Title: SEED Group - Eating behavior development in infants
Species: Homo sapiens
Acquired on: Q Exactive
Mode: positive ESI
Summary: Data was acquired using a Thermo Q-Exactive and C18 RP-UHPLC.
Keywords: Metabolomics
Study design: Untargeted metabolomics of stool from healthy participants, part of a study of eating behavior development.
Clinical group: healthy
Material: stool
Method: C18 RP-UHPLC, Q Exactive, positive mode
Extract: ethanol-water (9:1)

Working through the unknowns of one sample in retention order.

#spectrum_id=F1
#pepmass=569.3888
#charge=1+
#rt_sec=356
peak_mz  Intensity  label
509.2709  35
200.1727  55
199.1693  1000  C12H23O2+
142.9387  309
133.0860  92
95.0855  45  C7H11+
93.0699  34
89.0598  205  C4H9O2+
87.0442  36
85.1012  32
81.0701  47  C6H9+
71.0859  43  C5H11+
67.0546  34
57.0703  37
//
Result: [M+H]+ of C28H56O11; best candidate, uncertain: CCCCCCCCCC(=O)OCCOCCOCCOCCOCCOCCOCCOCCOCCO.
Chance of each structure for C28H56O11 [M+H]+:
- CCCCCCCCCC(=O)OCCOCCOCCOCCOCCOCCOCCOCCOCCO (61%)
- something else (39%)

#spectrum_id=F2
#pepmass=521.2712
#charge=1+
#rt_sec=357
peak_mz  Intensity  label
521.2717  1000  C26H42NaO9+ (precursor)
461.2511  542  C24H38NaO7+ (C2H4O2 lost)
401.2301  392  C22H34NaO5+
341.2086  284  C20H30NaO3+
203.1798  147  C15H23+
147.1170  121  C11H15+
133.1012  143
121.1012  129  C9H13+
119.0856  149  C9H11+
107.0855  108  C8H11+
95.0855  173  C7H11+
93.0699  119  C7H9+
89.0598  125  C4H9O2+
81.0701  152  C6H9+
//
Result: Tentative composition C26H42NaO9+.

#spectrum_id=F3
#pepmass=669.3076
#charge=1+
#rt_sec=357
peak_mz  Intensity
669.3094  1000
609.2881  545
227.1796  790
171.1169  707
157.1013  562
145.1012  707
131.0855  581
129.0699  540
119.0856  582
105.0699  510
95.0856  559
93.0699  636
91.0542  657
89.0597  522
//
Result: Mass differences fit C2H4O2 to 609.2881. Low-mass fragments fit 171.1169 C13H15+, 157.1013 C12H13+, 145.1012 C11H13+, 131.0855 C10H11+, 129.0699 C10H9+, 119.0856 C9H11+, 105.0699 C8H9+, 95.0856 C7H11+, 93.0699 C7H9+, 91.0542 C7H7+, 89.0597 C4H9O2+. Often a marker: 91.0542 (benzyl or tropylium), 89.0597 (polyethylene glycol unit); isomers are possible. Formula candidates: C28H49N2O16+ (score 0.43, explains 100%). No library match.

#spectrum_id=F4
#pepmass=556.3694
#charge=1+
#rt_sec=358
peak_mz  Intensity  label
200.1727  48
199.1693  1000  C12H23O2+
172.1414  21
171.1381  444  C10H19O2+
133.0860  36
131.0703  87  C6H11O3+
103.0390  185  C4H7O3+
89.0598  64  C4H9O2+
87.0442  28
57.0703  31
//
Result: [M+NH4]+ of C26H50O11; best candidate, uncertain: CCCCCCCCCC(=O)OCCOCCOCCOCCOCCOCCOCCOCC(=O)O. Class: Carboxylic acids and derivatives.
Chance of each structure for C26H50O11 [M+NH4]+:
- CCCCCCCCCC(=O)OCCOCCOCCOCCOCCOCCOCCOCC(=O)O (63%)
- something else (37%)

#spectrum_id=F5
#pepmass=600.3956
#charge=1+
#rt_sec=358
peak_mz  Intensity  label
200.1727  46
199.1693  1000  C12H23O2+ from *CCOC(=O)CCCCCCCCC
171.1381  316  C10H19O2+ from *OC(=O)CCCCCCCCC
133.0860  50
131.0704  85  C6H11O3+
103.0390  225  C4H7O3+ from *CCOCC(=O)O
89.0598  96  C4H9O2+
87.0442  44  C4H7O2+
71.0858  21
57.0704  27
//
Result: Likely CCCCCCCCCC(=O)OCCOCCOCCOCCOCCOCCOCCOCCOCC(=O)O (C28H54O12, [M+NH4]+). Class: Carboxylic acids and derivatives.
Chance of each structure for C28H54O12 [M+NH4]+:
- CCCCCCCCCC(=O)OCCOCCOCCOCCOCCOCCOCCOCCOCC(=O)O (76%)
- something else (24%)

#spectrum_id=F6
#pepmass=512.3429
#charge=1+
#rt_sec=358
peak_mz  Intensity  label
451.2726  24
339.2894  32
200.1727  51
199.1693  1000  C12H23O2+
171.1380  413  C10H19O2+
133.0861  33
131.0704  58  C6H11O3+
103.0390  120  C4H7O3+
102.0551  50
95.0855  37
89.0598  61  C4H9O2+
81.0700  29
71.0858  24
57.0703  35
//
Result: Ion C24H50NO10+, likely [M+NH4]+ of C24H46O10; structure open.
Chance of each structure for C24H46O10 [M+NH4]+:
- CCCCCCCCCC(=O)OCCOCCOCCOCCOCCOCCOCC(=O)O (17%)
- CCCCCCCCCC(=O)OCCOCC(OCCO)C1OCC(OCCO)C1OCCO (in silico) (9%)
- something else (74%)

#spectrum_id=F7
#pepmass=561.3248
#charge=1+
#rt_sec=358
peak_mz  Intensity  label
561.3236  1000  C26H50NaO11+ (precursor)
503.3199  48
407.1897  33
271.2055  64  C19H27O+
201.1637  32  C15H21+
177.1122  41  C8H17O4+
133.0860  120
95.0855  29  C7H11+
89.0597  206  C4H9O2+
87.0442  75  C4H7O2+
85.1011  33  C6H13+
73.0287  30  C3H5O2+
71.0859  70  C5H11+
57.0704  32  C4H9+
//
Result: Ion C26H50NaO11+, likely [M+Na]+ of C26H50O11; structure open.
Chance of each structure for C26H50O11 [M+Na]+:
- CCCCCCCCCC(=O)OCCOCCOCCOCCOCCOCCOCCOCC(=O)O (49%)
- something else (51%)

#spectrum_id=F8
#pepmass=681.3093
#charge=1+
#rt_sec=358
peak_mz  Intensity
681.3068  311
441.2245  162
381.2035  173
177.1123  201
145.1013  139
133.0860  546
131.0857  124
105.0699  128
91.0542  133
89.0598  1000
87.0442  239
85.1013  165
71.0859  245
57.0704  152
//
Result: Low-mass fragments fit 145.1013 C11H13+, 131.0857 C10H11+, 105.0699 C8H9+, 91.0542 C7H7+, 89.0598 C4H9O2+, 87.0442 C4H7O2+, 85.1013 C6H13+, 71.0859 C5H11+, 57.0704 C4H9+. Often a marker: 89.0598 (polyethylene glycol unit); isomers are possible. Formula candidates: C32H50NaO14+ (score 0.32, explains 100%). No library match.

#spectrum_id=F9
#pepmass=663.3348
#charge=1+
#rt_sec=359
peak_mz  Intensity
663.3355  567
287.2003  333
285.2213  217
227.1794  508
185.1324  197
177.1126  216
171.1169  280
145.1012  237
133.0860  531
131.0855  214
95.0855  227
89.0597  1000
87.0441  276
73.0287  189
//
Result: Low-mass fragments fit 171.1169 C13H15+, 145.1012 C11H13+, 131.0855 C10H11+, 95.0855 C7H11+, 89.0597 C4H9O2+, 87.0441 C4H7O2+, 73.0287 C3H5O2+. Often a marker: 89.0597 (polyethylene glycol unit); isomers are possible. Formula candidates: C28H56O15P+ (score 0.21, explains 100%); C35H51O12+ (score 0.17, explains 100%); C33H52NaO12+ (score 0.11, explains 100%). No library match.

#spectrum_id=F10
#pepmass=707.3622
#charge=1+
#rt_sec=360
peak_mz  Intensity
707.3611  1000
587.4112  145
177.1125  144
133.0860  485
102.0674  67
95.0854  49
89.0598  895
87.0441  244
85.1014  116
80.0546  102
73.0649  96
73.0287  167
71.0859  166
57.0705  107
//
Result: Formula candidates: C37H55O13+ (score 0.55, explains 87%). If right, neutral C37H54O13, [M+H]+. Under C37H55O13+: fragments: 177.1125 C8H17O4+, 95.0854 C7H11+, 89.0598 C4H9O2+, 87.0441 C4H7O2+, 85.1014 C6H13+, 73.0649 C4H9O+, 73.0287 C3H5O2+, 71.0859 C5H11+, 57.0705 C4H9+. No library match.

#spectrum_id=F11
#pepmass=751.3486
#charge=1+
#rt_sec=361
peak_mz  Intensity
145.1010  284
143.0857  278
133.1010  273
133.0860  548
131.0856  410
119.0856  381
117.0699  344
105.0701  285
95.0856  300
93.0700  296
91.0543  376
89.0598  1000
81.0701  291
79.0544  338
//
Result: Low-mass fragments fit 145.1010 C11H13+, 143.0857 C11H11+, 131.0856 C10H11+, 119.0856 C9H11+, 117.0699 C9H9+, 105.0701 C8H9+, 95.0856 C7H11+, 93.0700 C7H9+, 91.0543 C7H7+, 89.0598 C4H9O2+, 81.0701 C6H9+, 79.0544 C6H7+. Often a marker: 91.0543 (benzyl or tropylium), 89.0598 (polyethylene glycol unit); isomers are possible. Formula candidates: C45H51O10+ (score 0.19, explains 100%). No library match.

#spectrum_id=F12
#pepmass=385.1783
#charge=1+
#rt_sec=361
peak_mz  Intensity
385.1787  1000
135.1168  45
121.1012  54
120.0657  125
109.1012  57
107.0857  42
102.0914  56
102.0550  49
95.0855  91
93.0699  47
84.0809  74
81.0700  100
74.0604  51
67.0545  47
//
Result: Low-mass fragments fit 135.1168 C10H15+, 121.1012 C9H13+, 120.0657 C4H10NO3+, 109.1012 C8H13+, 107.0857 C8H11+, 102.0914 C5H12NO+, 102.0550 C4H8NO2+, 95.0855 C7H11+, 93.0699 C7H9+, 84.0809 C5H10N+, 81.0700 C6H9+, 74.0604 C3H8NO+, 67.0545 C5H7+. Often a marker: 84.0809 (lysine or pipecolate immonium); isomers are possible. Formula candidates: C18H29N2O5S+ (score 0.20, explains 92%). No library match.

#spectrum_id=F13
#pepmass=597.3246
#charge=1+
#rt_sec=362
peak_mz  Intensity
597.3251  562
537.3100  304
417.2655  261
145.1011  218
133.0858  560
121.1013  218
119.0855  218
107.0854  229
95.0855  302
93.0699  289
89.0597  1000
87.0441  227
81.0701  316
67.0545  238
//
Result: Low-mass fragments fit 145.1011 C11H13+, 121.1013 C9H13+, 119.0855 C9H11+, 107.0854 C8H11+, 95.0855 C7H11+, 93.0699 C7H9+, 89.0597 C4H9O2+, 87.0441 C4H7O2+, 81.0701 C6H9+, 67.0545 C5H7+. Often a marker: 89.0597 (polyethylene glycol unit); isomers are possible. No formula scored well. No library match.

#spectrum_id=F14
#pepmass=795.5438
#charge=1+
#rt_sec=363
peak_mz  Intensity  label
795.5414  961  C39H80NaO14+ (precursor)
177.1638  152  C13H21+
177.1120  168  C8H17O4+
133.0859  567
121.1011  233  C9H13+
107.0855  173  C8H11+
95.0856  271  C7H11+
93.0701  163  C7H9+
89.0597  1000  C4H9O2+ from *COC(C)CO
87.0442  331  C4H7O2+
81.0700  213  C6H9+
79.0544  189  C6H7+
71.0858  156  C5H11+
57.0703  119  C4H9+
//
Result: Likely CC(O)COC(C)COC(C)COC(C)COC(C)COC(C)COC(C)COC(C)COC(C)COC(C)COC(C)COC(C)COC(C)CO (C39H80O14, [M+Na]+). Class: Organooxygen compounds. This ion alone may not settle the call.

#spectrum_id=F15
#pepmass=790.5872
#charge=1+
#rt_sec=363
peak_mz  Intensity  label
693.4766  72
447.3462  29
233.1747  43  C12H25O4+
175.1329  113  C9H19O3+
133.0858  29
117.0909  341  C6H13O2+
115.0753  48  C6H11O2+
101.0962  21
99.0804  24
89.0597  50  C4H9O2+ from *COC(C)CO
87.0441  24
59.0496  1000  C3H7O+
57.0339  69  C3H5O+
//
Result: Likely CC(O)COC(C)COC(C)COC(C)COC(C)COC(C)COC(C)COC(C)COC(C)COC(C)COC(C)COC(C)COC(C)CO (C39H80O14, [M+NH4]+). Class: Organooxygen compounds.
Chance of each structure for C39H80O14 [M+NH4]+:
- CC(O)COC(C)COC(C)COC(C)COC(C)COC(C)COC(C)COC(C)COC(C)COC(C)COC(C)COC(C)COC(C)CO (77%)
- something else (23%)

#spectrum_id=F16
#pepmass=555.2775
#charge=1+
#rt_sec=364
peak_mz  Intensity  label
555.2770  1000  C26H44NaO11+ (precursor)
495.2562  524  C24H40NaO9+ (C2H4O2 lost)
435.2351  195  C22H36NaO7+
177.1271  489  C12H17O+
159.1169  406  C12H15+
133.1010  376
133.0858  177
131.0854  198  C10H11+
117.0698  279  C9H9+
95.0855  186  C7H11+
93.0699  276  C7H9+
91.0542  135  C7H7+
89.0597  348  C4H9O2+
69.0338  772  C4H5O+
//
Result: Tentative composition C26H44NaO11+. This ion alone may not settle the call.

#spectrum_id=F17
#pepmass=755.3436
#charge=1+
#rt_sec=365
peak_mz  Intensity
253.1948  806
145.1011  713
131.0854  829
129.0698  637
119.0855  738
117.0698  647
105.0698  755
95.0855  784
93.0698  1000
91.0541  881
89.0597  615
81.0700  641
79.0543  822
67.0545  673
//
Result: Formula candidates: C32H55N2O18+ (score 0.51, explains 100%); C44H51O11+ (score 0.15, explains 100%). Under C32H55N2O18+: assigned ions: 253.1948 C19H25+, 145.1011 C11H13+, 131.0854 C10H11+, 129.0698 C10H9+, 119.0855 C9H11+, 117.0698 C9H9+, 105.0698 C8H9+, 95.0855 C7H11+, 93.0698 C7H9+, 91.0541 C7H7+, 89.0597 C4H9O2+, 81.0700 C6H9+, 79.0543 C6H7+, 67.0545 C5H7+. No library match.

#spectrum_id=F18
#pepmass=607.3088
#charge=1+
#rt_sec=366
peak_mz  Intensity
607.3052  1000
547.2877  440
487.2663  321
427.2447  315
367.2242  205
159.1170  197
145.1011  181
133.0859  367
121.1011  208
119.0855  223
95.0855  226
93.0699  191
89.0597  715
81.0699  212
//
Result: Mass differences fit C2H4O2 to 547.2877, C6H12O6 to 427.2447. Low-mass fragments fit 159.1170 C12H15+, 145.1011 C11H13+, 121.1011 C9H13+, 119.0855 C9H11+, 95.0855 C7H11+, 93.0699 C7H9+, 89.0597 C4H9O2+, 81.0699 C6H9+. Often a marker: 89.0597 (polyethylene glycol unit); isomers are possible. Formula candidates: C30H48NaO11+ (score 0.28, explains 100%). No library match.

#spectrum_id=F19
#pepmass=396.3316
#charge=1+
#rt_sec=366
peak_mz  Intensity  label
379.3026  123
337.2352  75
239.1488  600  C10H23O6+
177.1122  133  C8H17O4+
155.0103  77
133.0859  666
115.0866  259
89.0597  1000  C4H9O2+
85.1012  181  C6H13+
85.0285  130  C4H5O2+
81.0700  63  C6H9+
71.0858  221  C5H11+
70.0653  104
57.0704  162  C4H9+
//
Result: [M+NH4]+ of C20H42O6; a weak lead is 2-[2-[2-[2-(2-decoxyethoxy)ethoxy]ethoxy]ethoxy]ethanol, CCCCCCCCCCOCCOCCOCCOCCOCCO or something close to it. Class: Organooxygen compounds.
Chance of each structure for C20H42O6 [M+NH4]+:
- 2-[2-[2-[2-(2-decoxyethoxy)ethoxy]ethoxy]ethoxy]ethanol, CCCCCCCCCCOCCOCCOCCOCCOCCO (53%)
- CCCCC(C)CCCCOCCOCCOCCOCCOCCO (6%)
- CCCCCC(CCC)COCCOCCOCCOCCOCCO (4%)
- something else (37%)

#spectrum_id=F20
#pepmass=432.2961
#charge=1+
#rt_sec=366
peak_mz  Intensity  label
295.2260  297  C18H31O3+
235.2056  438  C16H27O+
217.1952  1000  C16H25+
161.1324  293  C12H17+
147.1168  288  C11H15+
135.1167  509  C10H15+
133.1011  220
123.1168  221  C9H15+
121.1011  352  C9H13+
109.1011  389  C8H13+
107.0855  209  C8H11+
95.0855  488  C7H11+
89.0597  249  C4H9O2+
81.0700  383  C6H9+
//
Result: Ion C22H42NO7+, likely [M+NH4]+ of C22H38O7; structure open.

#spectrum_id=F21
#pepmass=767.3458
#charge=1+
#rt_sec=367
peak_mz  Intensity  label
385.1805  206  C26H25O3+
227.2005  450  C14H27O2+
133.0859  553
131.0854  302  C10H11+
119.0856  259  C9H11+
105.0697  258  C8H9+
95.0855  247  C7H11+
93.0699  283  C7H9+
91.0542  226  C7H7+
89.0597  1000  C4H9O2+
87.0441  314  C4H7O2+
81.0700  223  C6H9+
79.0544  290  C6H7+
67.0545  208  C5H7+
//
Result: Tentative composition C36H56NaO16+. This ion alone may not settle the call.

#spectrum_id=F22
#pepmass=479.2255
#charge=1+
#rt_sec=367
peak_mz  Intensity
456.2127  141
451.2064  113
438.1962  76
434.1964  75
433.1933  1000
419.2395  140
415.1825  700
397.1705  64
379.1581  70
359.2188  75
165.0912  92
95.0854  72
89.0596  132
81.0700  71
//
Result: Low-mass fragments fit 95.0854 C7H11+, 89.0596 C4H9O2+, 81.0700 C6H9+. No formula scored well. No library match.

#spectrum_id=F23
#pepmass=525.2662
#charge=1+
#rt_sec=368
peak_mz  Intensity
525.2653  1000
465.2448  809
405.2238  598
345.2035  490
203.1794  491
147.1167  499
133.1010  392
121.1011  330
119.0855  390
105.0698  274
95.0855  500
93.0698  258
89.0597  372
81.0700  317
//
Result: Mass differences fit C2H4O2 to 465.2448, C6H12O6 to 345.2035. Low-mass fragments fit 147.1167 C11H15+, 121.1011 C9H13+, 119.0855 C9H11+, 105.0698 C8H9+, 95.0855 C7H11+, 93.0698 C7H9+, 89.0597 C4H9O2+, 81.0700 C6H9+. Often a marker: 89.0597 (polyethylene glycol unit); isomers are possible. Formula candidates: C22H41N2O12+ (score 0.09, explains 94%). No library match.

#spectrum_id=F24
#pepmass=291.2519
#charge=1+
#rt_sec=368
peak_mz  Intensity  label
234.1486  21
177.0070  27
171.1381  22
151.0965  388  C6H15O4+
133.0858  116
107.0702  57  C4H11O3+
98.9752  24
89.0597  1000
85.1012  174  C6H13+
71.0858  189  C5H11+
57.0703  200  C4H9+
//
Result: [M+H]+ of C16H34O4; a weak lead is 2-[2-(2-decoxyethoxy)ethoxy]ethanol, CCCCCCCCCCOCCOCCOCCO or something close to it. Class: Organooxygen compounds.
Chance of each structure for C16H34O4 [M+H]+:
- 2-[2-(2-decoxyethoxy)ethoxy]ethanol, CCCCCCCCCCOCCOCCOCCO (70%)
- 2-[2-(2-decan-2-yloxyethoxy)ethoxy]ethanol, CCCCCCCCC(C)OCCOCCOCCO (7%)
- something else (23%)

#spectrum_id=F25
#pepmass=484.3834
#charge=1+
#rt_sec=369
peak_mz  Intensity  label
467.3579  31
327.2010  146  C14H31O8+
283.1747  22
239.1489  25
221.1384  24
177.1121  141  C8H17O4+
133.0859  579
89.0597  1000  C4H9O2+
87.0441  33
85.1013  159  C6H13+
71.0858  143  C5H11+
57.0703  111  C4H9+
//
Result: [M+NH4]+ of C24H50O8; a weak lead is CCCCCCCCCCOCCOCCOCCOCCOCCOCCOCCO or something close to it. Class: Organooxygen compounds.
Chance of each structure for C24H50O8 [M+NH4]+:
- CCCCCCCCCCOCCOCCOCCOCCOCCOCCOCCO (68%)
- something else (32%)

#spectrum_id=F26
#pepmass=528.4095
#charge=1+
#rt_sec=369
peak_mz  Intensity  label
371.2277  75  C16H35O9+
221.1384  27
177.1121  152  C8H17O4+
141.1636  25
133.0859  559
117.0909  24
99.1167  21
89.0597  1000  C4H9O2+
87.0441  48  C4H7O2+
85.1012  167  C6H13+
73.0650  25
71.0858  143  C5H11+
57.0703  112  C4H9+
//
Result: Likely CCCCCCCCCCOCCOCCOCCOCCOCCOCCOCCOCCO or a close isomer (C26H54O9, [M+NH4]+).
Chance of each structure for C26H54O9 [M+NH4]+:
- CCCCCCCCCCOCCOCCOCCOCCOCCOCCOCCOCCO (71%)
- something else (29%)

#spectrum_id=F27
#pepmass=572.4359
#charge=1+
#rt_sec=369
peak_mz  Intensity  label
415.2538  47  C18H39O10+
221.1384  31
177.1120  152  C8H17O4+
141.1637  34
133.0858  562
131.0702  21
117.0909  34
99.1167  21
89.0597  1000  C4H9O2+
87.0441  63  C4H7O2+
85.1012  181  C6H13+
73.0650  35
71.0858  152  C5H11+
57.0703  123  C4H9+
//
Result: [M+NH4]+ of C28H58O10; a weak lead is CCCCCCCCCCOCCOCCOCCOCCOCCOCCOCCOCCOCCO or something close to it. Class: Organooxygen compounds.
Chance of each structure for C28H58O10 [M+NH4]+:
- CCCCCCCCCCOCCOCCOCCOCCOCCOCCOCCOCCOCCO (54%)
- CC(C)CCCCCCCOCCOCCOCCOCCOCCOCCOCCOCCOCCO (4%)
- something else (42%)

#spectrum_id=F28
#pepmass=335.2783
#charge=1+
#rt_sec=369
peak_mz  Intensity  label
195.1226  361  C8H19O5+
177.1122  62
151.0965  70  C6H15O4+
133.0859  436
107.0702  75  C4H11O3+
90.0631  22
89.0597  1000
85.1013  167  C6H13+
71.0858  183  C5H11+
57.0703  183  C4H9+
//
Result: [M+H]+ of C18H38O5; a weak lead is 2-[2-[2-(2-decoxyethoxy)ethoxy]ethoxy]ethanol, CCCCCCCCCCOCCOCCOCCOCCO or something close to it.
Chance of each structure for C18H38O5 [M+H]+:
- 2-[2-[2-(2-decoxyethoxy)ethoxy]ethoxy]ethanol, CCCCCCCCCCOCCOCCOCCOCCO (70%)
- something else (30%)

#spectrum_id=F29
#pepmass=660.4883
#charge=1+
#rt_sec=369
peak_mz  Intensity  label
221.1384  21
177.1122  140  C8H17O4+
141.1638  33
133.0859  496
131.0703  25
117.0910  48  C6H13O2+
99.1168  26
89.0597  1000  C4H9O2+
87.0441  97  C4H7O2+
85.1013  190  C6H13+
83.0856  23
73.0650  51  C4H9O+
71.0858  174  C5H11+
57.0703  132  C4H9+
//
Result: [M+NH4]+ of C32H66O12; a weak lead is CCCCCCCCCCOCCOCCOCCOCCOCCOCCOCCOCCOCCOCCOCCO or something close to it. Class: Organooxygen compounds.
Chance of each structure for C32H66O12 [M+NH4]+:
- CCCCCCCCCCOCCOCCOCCOCCOCCOCCOCCOCCOCCOCCOCCO (61%)
- something else (39%)
